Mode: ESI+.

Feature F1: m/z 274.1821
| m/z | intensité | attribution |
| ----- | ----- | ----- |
| 105.035 | 0.08 | C7H5O+ |
| 105.074 | 0.07 |  |
| 116.050 | 0.07 | C8H6N+ |
| 119.075 | 0.11 |  |
| 130.065 | 0.15 | C9H8N+ |
| 131.085 | 0.08 | C10H11+ |
| 138.135 | 0.08 |  |
| 144.045 | 0.07 | C9H6NO+ |
| 146.068 | 0.08 |  |
| 147.875 | 0.09 |  |
| 158.060 | 0.20 | C10H8NO+ |
| 159.036 | 0.08 |  |
| 159.068 | 1.00 |  |
| 160.076 | 0.21 | C10H10NO+ |
| 162.057 | 0.22 |  |
| 162.097 | 0.09 |  |
| 163.053 | 0.08 |  |
| 172.074 | 0.19 | C11H10NO+ |
| 173.075 | 0.09 |  |
| 175.064 | 0.08 |  |
| 176.067 | 0.07 |  |
| 186.092 | 0.29 | C12H12NO+ |
| 188.072 | 0.09 | C11H10NO2+ |
| 228.138 | 0.12 | C15H18NO+ |
| 231.062 | 0.07 |  |
| 256.268 | 0.09 |  |
| 272.197 | 0.08 |  |
| 274.182 | 0.36 | C17H24NO2+ (precursor) |
Annotation: Ion formula probably C17H24NO2+. Likely class: Quinolines and derivatives. RT 356 s.

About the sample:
Organism listed for the study: Homo sapiens
MS platform: maXis
Preparation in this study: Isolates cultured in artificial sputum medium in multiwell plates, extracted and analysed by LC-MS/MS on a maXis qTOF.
Medium: artificial sputum medium
Material: culture
Data set: CF Strains ASM Media
MassIVE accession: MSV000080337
